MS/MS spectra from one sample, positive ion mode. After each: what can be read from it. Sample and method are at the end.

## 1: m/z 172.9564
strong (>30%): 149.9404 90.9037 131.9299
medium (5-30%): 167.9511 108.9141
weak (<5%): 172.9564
Reads as inorganic or metal-containing ion. It comes off at 2.8 min.

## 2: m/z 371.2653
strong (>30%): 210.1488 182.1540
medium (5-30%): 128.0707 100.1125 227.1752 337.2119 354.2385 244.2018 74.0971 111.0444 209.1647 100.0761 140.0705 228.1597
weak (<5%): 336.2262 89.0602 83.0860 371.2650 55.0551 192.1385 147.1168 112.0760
[M+H]+ of C18H34N4O4, probably N'-[6-[(6-amino-6-oxohexanoyl)amino]hexyl]hexanediamide, NC(=O)CCCCC(=O)NCCCCCCNC(=O)CCCCC(N)=O. It comes off at 2.8 min.
Fragment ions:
m/z 74.0971 C4H12N+
m/z 100.0761 C5H10NO+ (piece *CCCCC(N)=O)
m/z 100.1125 C6H14N+
m/z 111.0444 C6H7O2+
m/z 128.0707 C6H10NO2+ (piece *C(=O)CCCCC(N)=O)
m/z 140.0705 C7H10NO2+
m/z 182.1540 C11H20NO+ (C7H15N3O3 lost)
m/z 209.1647 C12H21N2O+ (C6H14N2O3 lost)
m/z 210.1488 C12H20NO2+ (C6H15N3O2 lost)
m/z 227.1752 C12H23N2O2+ (piece *CCCCCCNC(=O)CCCCC(N)=O)
m/z 228.1597 C12H22NO3+ (C6H13N3O lost)
m/z 244.2018 C12H26N3O2+ (piece *NCCCCCCNC(=O)CCCCC(N)=O)
m/z 371.2650 C18H35N4O4+ (precursor)
Ranked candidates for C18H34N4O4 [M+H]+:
0.75 N'-[6-[(6-amino-6-oxohexanoyl)amino]hexyl]hexanediamide, NC(=O)CCCCC(=O)NCCCCCCNC(=O)CCCCC(N)=O
0.25 none of these

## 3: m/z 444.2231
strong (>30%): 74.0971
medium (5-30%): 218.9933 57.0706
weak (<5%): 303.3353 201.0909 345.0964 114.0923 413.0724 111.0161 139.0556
Small ions: 74.0971 C4H12N+. Formula candidates: C21H34NO9+ (score 0.35, explains 52%). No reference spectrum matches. It comes off at 2.5 min.

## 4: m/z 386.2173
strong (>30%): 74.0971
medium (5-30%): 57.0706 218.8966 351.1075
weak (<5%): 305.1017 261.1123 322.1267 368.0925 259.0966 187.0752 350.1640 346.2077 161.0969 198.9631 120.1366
Small ions: 74.0971 C4H12N+. Formula candidates: C19H32NO7+ (score 0.10, explains 29%). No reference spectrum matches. It comes off at 2.7 min.

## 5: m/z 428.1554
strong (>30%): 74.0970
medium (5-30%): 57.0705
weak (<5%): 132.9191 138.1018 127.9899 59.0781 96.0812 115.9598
Ion formula probably C19H26NO10+. Another ion of the same compound would help confirm this. It comes off at 2.6 min.
Fragment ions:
m/z 57.0705 C4H9+

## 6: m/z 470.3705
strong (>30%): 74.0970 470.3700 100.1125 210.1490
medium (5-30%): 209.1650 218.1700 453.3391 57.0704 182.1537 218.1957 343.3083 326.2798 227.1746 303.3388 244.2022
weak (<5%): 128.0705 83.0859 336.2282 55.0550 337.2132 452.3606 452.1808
Likely formula C24H47N5O4 ([M+H]+, ion C24H48N5O4+). It comes off at 2.6 min.
Fragment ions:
m/z 57.0704 C4H9+
m/z 74.0970 C4H12N+
m/z 83.0859 C6H11+
m/z 100.1125 C6H14N+
m/z 128.0705 C6H10NO2+
m/z 182.1537 C11H20NO+
m/z 209.1650 C12H21N2O+
m/z 210.1490 C12H20NO2+
m/z 244.2022 C12H26N3O2+
m/z 343.3083 C18H39N4O2+ (C6H9NO2 lost)
m/z 470.3700 C24H48N5O4+ (precursor)

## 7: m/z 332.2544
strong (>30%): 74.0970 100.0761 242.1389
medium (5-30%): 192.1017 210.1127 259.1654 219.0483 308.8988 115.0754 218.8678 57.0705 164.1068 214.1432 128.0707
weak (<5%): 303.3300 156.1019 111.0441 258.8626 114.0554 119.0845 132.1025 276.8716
Small ions: 128.0707 C6H10NO2+, 115.0754 C6H11O2+, 100.0761 C5H10NO+, 74.0970 C4H12N+, 57.0705 C4H9+. Formula candidates: C16H34N3O4+ (score 0.22, explains 49%). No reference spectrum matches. It comes off at 2.7 min.

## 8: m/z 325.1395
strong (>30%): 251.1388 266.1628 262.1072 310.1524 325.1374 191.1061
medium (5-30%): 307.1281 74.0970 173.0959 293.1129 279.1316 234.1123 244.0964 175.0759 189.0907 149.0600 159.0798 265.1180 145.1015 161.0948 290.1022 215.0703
Ion formula probably C15H21N2O6+. It comes off at 2.5 min.
Fragment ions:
m/z 74.0970 C4H12N+
m/z 145.1015 C11H13+ (C4H8N2O6 lost)
m/z 149.0600 C9H9O2+ (C6H12N2O4 lost)
m/z 173.0959 C12H13O+ (C3H8N2O5 lost)
m/z 175.0759 C11H11O2+ (C4H10N2O4 lost)
m/z 189.0907 C12H13O2+ (C3H8N2O4 lost)
m/z 215.0703 C13H11O3+ (C2H10N2O3 lost)
m/z 234.1123 C13H16NO3+ (C2H5NO3 lost)
m/z 251.1388 C13H19N2O3+ (C2H2O3 lost)
m/z 262.1072 C14H16NO4+ (CH5NO2 lost)
m/z 290.1022 C15H16NO5+ (H2O + NH3 lost)
m/z 325.1374 C15H21N2O6+ (precursor)

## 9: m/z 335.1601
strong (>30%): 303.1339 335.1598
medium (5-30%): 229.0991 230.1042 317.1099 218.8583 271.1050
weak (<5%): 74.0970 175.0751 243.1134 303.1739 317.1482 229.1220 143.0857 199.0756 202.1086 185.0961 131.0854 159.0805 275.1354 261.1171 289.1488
Ion formula probably C17H23N2O5+. It comes off at 2.6 min.
Fragment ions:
m/z 74.0970 C4H12N+
m/z 175.0751 C11H11O2+ (C6H12N2O3 lost)
m/z 229.1220 C15H17O2+ (C2H6N2O3 lost)
m/z 243.1134 C14H15N2O2+ (C3H8O3 lost)
m/z 303.1339 C16H19N2O4+ (CH4O lost)
m/z 335.1598 C17H23N2O5+ (precursor)

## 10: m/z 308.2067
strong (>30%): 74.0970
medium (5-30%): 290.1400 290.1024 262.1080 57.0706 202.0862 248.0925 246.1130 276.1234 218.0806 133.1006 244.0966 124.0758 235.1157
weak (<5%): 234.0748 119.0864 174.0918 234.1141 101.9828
Ion formula probably C14H30NO6+. Another ion of the same compound would help confirm this. It comes off at 2.8 min.
Fragment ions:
m/z 57.0706 C4H9+
m/z 74.0970 C4H12N+
m/z 119.0864 C9H11+ (C5H19NO6 lost)
m/z 124.0758 C7H10NO+ (C7H20O5 lost)
m/z 133.1006 C10H13+ (C4H17NO6 lost)

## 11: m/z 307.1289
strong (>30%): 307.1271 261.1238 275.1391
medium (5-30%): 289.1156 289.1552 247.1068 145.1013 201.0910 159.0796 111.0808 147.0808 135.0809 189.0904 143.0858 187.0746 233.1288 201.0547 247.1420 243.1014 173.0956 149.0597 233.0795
Neutral losses: CH2O2 to 261.1238, C2H2O3 to 233.1288. Small ions: 145.1013 C11H13+, 143.0858 C11H11+, 135.0809 C9H11O+, 111.0808 C7H11O+. No formula scored well. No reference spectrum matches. It comes off at 2.6 min.

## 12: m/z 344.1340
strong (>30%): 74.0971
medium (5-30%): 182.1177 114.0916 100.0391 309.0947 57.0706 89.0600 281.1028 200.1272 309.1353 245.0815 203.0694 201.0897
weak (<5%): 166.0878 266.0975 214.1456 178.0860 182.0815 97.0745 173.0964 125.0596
Ion formula probably C15H22NO8+. It comes off at 2.7 min.
Fragment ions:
m/z 57.0706 C4H9+
m/z 74.0971 C4H12N+
m/z 89.0600 C4H9O2+
m/z 100.0391 C4H6NO2+
m/z 114.0916 C6H12NO+
m/z 173.0964 C12H13O+ (C3H9NO7 lost)
m/z 178.0860 C10H12NO2+ (C5H10O6 lost)
m/z 182.0815 C9H12NO3+ (C6H10O5 lost)
m/z 182.1177 C10H16NO2+ (C5H6O6 lost)
m/z 245.0815 C14H13O4+ (CH9NO4 lost)
m/z 281.1028 C14H17O6+ (CH5NO2 lost)

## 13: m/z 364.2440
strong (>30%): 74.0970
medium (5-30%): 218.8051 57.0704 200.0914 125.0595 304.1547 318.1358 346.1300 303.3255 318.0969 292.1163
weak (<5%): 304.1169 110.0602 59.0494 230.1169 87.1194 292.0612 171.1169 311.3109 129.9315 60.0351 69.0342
Small ions: 74.0970 C4H12N+, 57.0704 C4H9+. No formula scored well. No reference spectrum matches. It comes off at 2.6 min.

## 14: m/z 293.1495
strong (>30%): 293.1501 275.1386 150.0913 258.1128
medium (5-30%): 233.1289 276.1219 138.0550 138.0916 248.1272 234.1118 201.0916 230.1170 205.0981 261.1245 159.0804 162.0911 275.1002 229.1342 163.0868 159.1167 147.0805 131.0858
Composition C15H21N2O4+; not identified further. It comes off at 2.7 min.
Fragment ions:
m/z 131.0858 C10H11+ (C5H10N2O4 lost)
m/z 138.0550 C7H8NO2+ (C8H13NO2 lost)
m/z 138.0916 C8H12NO+ (C7H9NO3 lost)
m/z 147.0805 C10H11O+ (C5H10N2O3 lost)
m/z 150.0913 C9H12NO+ (C6H9NO3 lost)
m/z 159.0804 C11H11O+ (C4H10N2O3 lost)
m/z 159.1167 C12H15+ (C3H6N2O4 lost)
m/z 162.0911 C10H12NO+ (C5H9NO3 lost)
m/z 163.0868 C9H11N2O+ (C6H10O3 lost)
m/z 201.0916 C13H13O2+ (C2H8N2O2 lost)
m/z 205.0981 C11H13N2O2+ (C4H8O2 lost)
m/z 229.1342 C14H17N2O+ (CH2O2 + H2O lost)
m/z 233.1289 C13H17N2O2+ (C2H4O2 lost)
m/z 258.1128 C15H16NO3+ (H2O + NH3 lost)
m/z 261.1245 C14H17N2O3+ (CH4O lost)
m/z 293.1501 C15H21N2O4+ (precursor)
Ranked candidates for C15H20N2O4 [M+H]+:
0.11 Bripiodionen, CC(C)C1OC(=C2C(=O)C(CC(N)=O)N=C2O)C=CC1C
0.11 Epiderstatin, CC1CC(C)C(O)=NC1=CC(=O)CC1CC(=O)N=C(O)C1
0.78 none of these

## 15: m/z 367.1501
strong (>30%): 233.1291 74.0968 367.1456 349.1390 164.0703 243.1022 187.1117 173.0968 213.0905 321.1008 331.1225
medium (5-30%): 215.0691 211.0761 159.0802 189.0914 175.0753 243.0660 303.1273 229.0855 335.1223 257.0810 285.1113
Ion formula probably C17H23N2O7+. Another ion of the same compound would help confirm this. It comes off at 2.6 min.
Fragment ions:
m/z 74.0968 C4H12N+
m/z 159.0802 C11H11O+
m/z 164.0703 C9H10NO2+
m/z 173.0968 C12H13O+ (C5H10N2O6 lost)
m/z 175.0753 C11H11O2+ (C6H12N2O5 lost)
m/z 187.1117 C13H15O+ (C4H8N2O6 lost)
m/z 189.0914 C12H13O2+ (C5H10N2O5 lost)
m/z 211.0761 C14H11O2+ (C3H12N2O5 lost)
m/z 233.1291 C13H17N2O2+ (C4H6O5 lost)
m/z 243.0660 C14H11O4+ (C3H12N2O3 lost)
m/z 243.1022 C15H15O3+ (C2H8N2O4 lost)
m/z 257.0810 C15H13O4+ (C2H10N2O3 lost)

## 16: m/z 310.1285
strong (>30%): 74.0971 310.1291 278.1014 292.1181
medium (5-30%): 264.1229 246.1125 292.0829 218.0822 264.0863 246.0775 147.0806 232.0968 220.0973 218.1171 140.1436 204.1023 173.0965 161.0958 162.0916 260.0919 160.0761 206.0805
Likely formula C15H19NO6 ([M+H]+, ion C15H20NO6+). It comes off at 2.7 min.
Fragment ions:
m/z 74.0971 C4H12N+
m/z 147.0806 C10H11O+ (C5H9NO5 lost)
m/z 160.0761 C10H10NO+ (C5H10O5 lost)
m/z 161.0958 C11H13O+ (C4H7NO5 lost)
m/z 162.0916 C10H12NO+ (C5H8O5 lost)
m/z 173.0965 C12H13O+ (C3H7NO5 lost)
m/z 204.1023 C12H14NO2+ (C3H6O4 lost)
m/z 218.0822 C12H12NO3+ (C3H8O3 lost)
m/z 220.0973 C12H14NO3+ (C3H6O3 lost)
m/z 232.0968 C13H14NO3+ (C2H6O3 lost)
m/z 246.0775 C13H12NO4+ (C2H8O2 lost)
m/z 246.1125 C14H16NO3+ (CH2O2 + H2O lost)
m/z 260.0919 C14H14NO4+ (CH6O2 lost)
m/z 264.1229 C14H18NO4+ (CH2O2 lost)
m/z 292.1181 C15H18NO5+ (H2O lost)
m/z 310.1291 C15H20NO6+ (precursor)

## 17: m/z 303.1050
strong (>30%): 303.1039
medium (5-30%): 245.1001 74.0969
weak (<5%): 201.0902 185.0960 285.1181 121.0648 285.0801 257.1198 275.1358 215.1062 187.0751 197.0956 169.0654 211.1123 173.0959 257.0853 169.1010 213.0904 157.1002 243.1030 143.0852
Small ions: 121.0648 C8H9O+, 74.0969 C4H12N+. No formula scored well. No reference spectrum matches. It comes off at 2.7 min.

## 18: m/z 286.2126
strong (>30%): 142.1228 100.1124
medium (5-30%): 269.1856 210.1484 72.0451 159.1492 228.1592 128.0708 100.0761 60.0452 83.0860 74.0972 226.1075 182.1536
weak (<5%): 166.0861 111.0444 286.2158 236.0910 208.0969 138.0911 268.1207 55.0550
Likely formula C14H27N3O3 ([M+H]+, ion C14H28N3O3+). It comes off at 2.6 min.
Fragment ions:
m/z 60.0452 C2H6NO+
m/z 72.0451 C3H6NO+
m/z 74.0972 C4H12N+
m/z 83.0860 C6H11+
m/z 100.0761 C5H10NO+ (C9H18N2O2 lost)
m/z 100.1124 C6H14N+ (C8H14N2O3 lost)
m/z 111.0444 C6H7O2+ (C8H21N3O lost)
m/z 128.0708 C6H10NO2+ (C8H18N2O lost)
m/z 142.1228 C8H16NO+ (C6H12N2O2 lost)
m/z 159.1492 C8H19N2O+ (C6H9NO2 lost)
m/z 182.1536 C11H20NO+ (C3H8N2O2 lost)
m/z 210.1484 C12H20NO2+ (C2H8N2O lost)
m/z 228.1592 C12H22NO3+ (C2H6N2 lost)
m/z 286.2158 C14H28N3O3+ (precursor)
Ranked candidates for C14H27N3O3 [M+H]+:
0.19 CC(=O)NCCCCCCNC(=O)CCCCC(N)=O (in silico)
0.81 none of these

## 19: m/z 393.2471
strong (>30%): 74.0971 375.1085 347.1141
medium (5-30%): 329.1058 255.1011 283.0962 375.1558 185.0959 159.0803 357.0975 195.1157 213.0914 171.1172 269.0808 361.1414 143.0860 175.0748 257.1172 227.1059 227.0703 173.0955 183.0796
Small ions: 171.1172 C13H15+, 143.0860 C11H11+, 74.0971 C4H12N+. No formula scored well. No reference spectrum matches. It comes off at 2.8 min.

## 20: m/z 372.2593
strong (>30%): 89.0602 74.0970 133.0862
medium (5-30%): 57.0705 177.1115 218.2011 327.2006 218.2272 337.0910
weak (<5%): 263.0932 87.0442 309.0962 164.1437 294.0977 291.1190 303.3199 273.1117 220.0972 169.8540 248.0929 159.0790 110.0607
Composition C16H38NO8+; not identified further. This scan alone may not settle the call. It comes off at 2.5 min.
Fragment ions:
m/z 57.0705 C4H9+
m/z 87.0442 C4H7O2+
m/z 89.0602 C4H9O2+
m/z 133.0862 C6H13O3+
m/z 164.1437 C11H18N+

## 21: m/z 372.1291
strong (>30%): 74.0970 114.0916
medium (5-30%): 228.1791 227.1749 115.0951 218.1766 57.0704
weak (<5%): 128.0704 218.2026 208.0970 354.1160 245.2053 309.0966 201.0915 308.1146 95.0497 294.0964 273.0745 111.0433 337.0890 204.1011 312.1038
Ion formula probably C16H22NO9+. This scan alone may not settle the call. It comes off at 2.6 min.
Fragment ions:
m/z 57.0704 C4H9+
m/z 201.0915 C13H13O2+ (C3H9NO7 lost)
m/z 208.0970 C11H14NO3+ (C5H8O6 lost)

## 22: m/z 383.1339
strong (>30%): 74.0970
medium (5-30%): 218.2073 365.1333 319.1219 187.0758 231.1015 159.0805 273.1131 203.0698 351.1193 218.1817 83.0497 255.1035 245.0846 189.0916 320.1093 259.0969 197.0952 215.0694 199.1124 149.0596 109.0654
Ion formula probably C18H23O9+. This scan alone may not settle the call. It comes off at 2.8 min.

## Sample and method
Source given for the study: environmental samples
Acquired on: Q Exactive
Preparation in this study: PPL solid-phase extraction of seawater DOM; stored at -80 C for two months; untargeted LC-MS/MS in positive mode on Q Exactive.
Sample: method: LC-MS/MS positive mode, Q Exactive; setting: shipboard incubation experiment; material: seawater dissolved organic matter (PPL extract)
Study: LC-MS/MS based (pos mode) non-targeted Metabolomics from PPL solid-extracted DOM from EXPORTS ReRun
